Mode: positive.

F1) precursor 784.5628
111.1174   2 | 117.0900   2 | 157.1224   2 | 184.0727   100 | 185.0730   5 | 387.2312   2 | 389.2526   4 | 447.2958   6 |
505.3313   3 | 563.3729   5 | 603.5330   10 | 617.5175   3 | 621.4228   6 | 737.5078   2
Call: [M]+ of C44H83NO6PS; probably arachidonoyl monothiophosphatidylcholine, CCCCCC=CCC=CCC=CCC=CCCCC(=O)SC(COCCCCCCCCCCCCCCCC)COP(=O)(O)OCC[N+](C)(C)C or a near isomer. A better scan would help confirm this. RT = 9.6 min.
Annotated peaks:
  m/z 184.0727 C5H15NO4P+
  m/z 621.4228 C36H62O6P+
Ranked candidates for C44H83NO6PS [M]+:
  74% arachidonoyl monothiophosphatidylcholine, CCCCCC=CCC=CCC=CCC=CCCCC(=O)SC(COCCCCCCCCCCCCCCCC)COP(=O)(O)OCC[N+](C)(C)C
  26% other

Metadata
Sample origin: Homo sapiens
Acquired on: maXis
Study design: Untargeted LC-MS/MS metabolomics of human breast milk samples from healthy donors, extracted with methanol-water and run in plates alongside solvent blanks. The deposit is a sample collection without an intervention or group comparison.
Extract: methanol-water (4:1)
Material: breast milk
Clinical group: healthy
Method: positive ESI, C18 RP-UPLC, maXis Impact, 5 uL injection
Keywords: breast milk, GNPS, SEED CMI
